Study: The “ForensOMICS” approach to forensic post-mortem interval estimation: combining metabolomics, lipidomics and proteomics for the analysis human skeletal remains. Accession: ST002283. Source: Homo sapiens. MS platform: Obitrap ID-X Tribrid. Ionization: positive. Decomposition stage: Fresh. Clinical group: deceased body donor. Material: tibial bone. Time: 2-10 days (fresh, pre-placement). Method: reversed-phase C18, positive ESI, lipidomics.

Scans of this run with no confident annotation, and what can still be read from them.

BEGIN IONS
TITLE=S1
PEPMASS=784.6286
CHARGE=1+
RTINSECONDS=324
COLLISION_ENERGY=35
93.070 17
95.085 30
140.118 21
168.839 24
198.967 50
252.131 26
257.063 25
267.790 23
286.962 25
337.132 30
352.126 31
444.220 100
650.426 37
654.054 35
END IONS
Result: Small ions: 95.085 C7H11+, 93.070 C7H9+.

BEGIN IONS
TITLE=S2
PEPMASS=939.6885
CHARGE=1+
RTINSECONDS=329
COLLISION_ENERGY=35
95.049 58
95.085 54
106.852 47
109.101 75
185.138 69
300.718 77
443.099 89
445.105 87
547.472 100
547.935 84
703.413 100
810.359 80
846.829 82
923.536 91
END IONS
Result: Best ion formula, uncertain: C55H96NaO10+. Another ion of the same compound would help confirm this. Much of the strong signal is not assigned to this ion.

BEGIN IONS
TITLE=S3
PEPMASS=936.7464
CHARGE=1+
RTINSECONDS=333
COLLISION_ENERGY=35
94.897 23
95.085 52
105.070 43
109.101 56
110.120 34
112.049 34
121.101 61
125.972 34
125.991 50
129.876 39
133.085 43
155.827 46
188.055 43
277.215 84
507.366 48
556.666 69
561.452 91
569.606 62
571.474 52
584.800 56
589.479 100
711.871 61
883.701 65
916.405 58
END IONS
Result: Small ions: 121.101 C9H13+, 109.101 C8H13+, 105.070 C8H9+, 95.085 C7H11+.

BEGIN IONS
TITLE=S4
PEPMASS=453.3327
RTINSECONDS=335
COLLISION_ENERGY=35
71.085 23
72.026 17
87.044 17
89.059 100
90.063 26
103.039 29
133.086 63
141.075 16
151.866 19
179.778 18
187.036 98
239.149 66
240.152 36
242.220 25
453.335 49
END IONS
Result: Best ion formula, uncertain: C28H46NaO3+. Another ion of the same compound would help confirm this. Confidence 0.71.
Annotated peaks: 71.085 C5H11+ | 87.044 C4H7O2+ | 103.039 C4H7O3+ | 187.036 C9H8NaO3+ | 453.335 C28H46NaO3+ precursor

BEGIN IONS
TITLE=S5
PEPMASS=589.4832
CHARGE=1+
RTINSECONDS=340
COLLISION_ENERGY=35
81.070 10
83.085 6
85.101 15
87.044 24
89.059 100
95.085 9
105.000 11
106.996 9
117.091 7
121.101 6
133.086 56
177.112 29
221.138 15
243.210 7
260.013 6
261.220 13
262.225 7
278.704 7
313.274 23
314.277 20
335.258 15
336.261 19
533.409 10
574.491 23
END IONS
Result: Small ions: 133.086 C6H13O3+, 121.101 C9H13+, 117.091 C6H13O2+, 95.085 C7H11+, 89.059 C4H9O2+, 87.044 C4H7O2+, 85.101 C6H13+, 83.085 C6H11+, 81.070 C6H9+. Possible markers: 133.086 (polyethylene glycol unit), 89.059 (polyethylene glycol unit).

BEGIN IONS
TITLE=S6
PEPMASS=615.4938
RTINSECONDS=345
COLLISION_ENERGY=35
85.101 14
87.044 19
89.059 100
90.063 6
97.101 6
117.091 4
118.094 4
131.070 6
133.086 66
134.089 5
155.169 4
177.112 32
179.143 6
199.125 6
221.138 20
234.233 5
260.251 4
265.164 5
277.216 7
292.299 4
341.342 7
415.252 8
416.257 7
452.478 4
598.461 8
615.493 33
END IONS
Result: Small ions: 133.086 C6H13O3+, 131.070 C6H11O3+, 97.101 C7H13+, 89.059 C4H9O2+, 87.044 C4H7O2+, 85.101 C6H13+. Possible markers: 133.086 (polyethylene glycol unit), 89.059 (polyethylene glycol unit). The spectrum may be mixed.

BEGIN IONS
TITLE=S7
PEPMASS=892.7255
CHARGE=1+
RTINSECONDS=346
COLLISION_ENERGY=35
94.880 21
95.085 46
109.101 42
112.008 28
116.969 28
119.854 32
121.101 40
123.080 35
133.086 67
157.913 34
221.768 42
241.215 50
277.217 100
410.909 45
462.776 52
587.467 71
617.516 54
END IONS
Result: Small ions: 133.086 C6H13O3+, 121.101 C9H13+, 109.101 C8H13+, 95.085 C7H11+. Possible markers: 133.086 (polyethylene glycol unit).

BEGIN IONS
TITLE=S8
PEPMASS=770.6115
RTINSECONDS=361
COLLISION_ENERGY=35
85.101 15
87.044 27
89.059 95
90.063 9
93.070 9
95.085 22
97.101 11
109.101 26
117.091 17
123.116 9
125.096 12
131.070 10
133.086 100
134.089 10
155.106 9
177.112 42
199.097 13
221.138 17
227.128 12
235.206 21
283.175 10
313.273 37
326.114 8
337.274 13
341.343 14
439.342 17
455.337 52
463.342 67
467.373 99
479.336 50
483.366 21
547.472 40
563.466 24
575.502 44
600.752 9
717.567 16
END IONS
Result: Small ions: 155.106 C9H15O2+, 133.086 C6H13O3+, 131.070 C6H11O3+, 125.096 C8H13O+, 123.116 C9H15+, 117.091 C6H13O2+, 109.101 C8H13+, 97.101 C7H13+, 95.085 C7H11+, 93.070 C7H9+, 89.059 C4H9O2+, 87.044 C4H7O2+, 85.101 C6H13+. Possible markers: 133.086 (polyethylene glycol unit), 89.059 (polyethylene glycol unit). The spectrum may be mixed.
